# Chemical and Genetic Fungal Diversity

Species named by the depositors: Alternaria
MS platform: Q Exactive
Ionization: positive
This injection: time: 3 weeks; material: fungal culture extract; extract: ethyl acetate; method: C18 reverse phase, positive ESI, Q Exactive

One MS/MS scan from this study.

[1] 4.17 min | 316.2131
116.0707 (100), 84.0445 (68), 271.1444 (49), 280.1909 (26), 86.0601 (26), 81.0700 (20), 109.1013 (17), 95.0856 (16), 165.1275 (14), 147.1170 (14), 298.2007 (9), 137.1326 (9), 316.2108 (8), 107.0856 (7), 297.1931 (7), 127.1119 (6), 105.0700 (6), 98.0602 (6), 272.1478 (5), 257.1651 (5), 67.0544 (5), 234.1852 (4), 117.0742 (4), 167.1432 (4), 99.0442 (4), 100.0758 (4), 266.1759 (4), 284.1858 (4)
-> Ion formula probably C16H30NO5+.
Fragment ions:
- 316.2108 C16H30NO5+ (precursor)
- 298.2007 C16H28NO4+ (loss of H2O)
- 280.1909 C16H26NO3+ (loss of 2 H2O)
- 234.1852 C15H24NO+ (loss of CH6O4)
- 167.1432 C11H19O+
- 165.1275 C11H17O+
- 147.1170 C11H15+
- 137.1326 C10H17+
- 127.1119 C8H15O+
- 116.0707 C5H10NO2+
- 109.1013 C8H13+
- 107.0856 C8H11+
- 105.0700 C8H9+
- 98.0602 C5H8NO+
- 95.0856 C7H11+
- 86.0601 C4H8NO+
- 84.0445 C4H6NO+
- 81.0700 C6H9+
- 67.0544 C5H7+
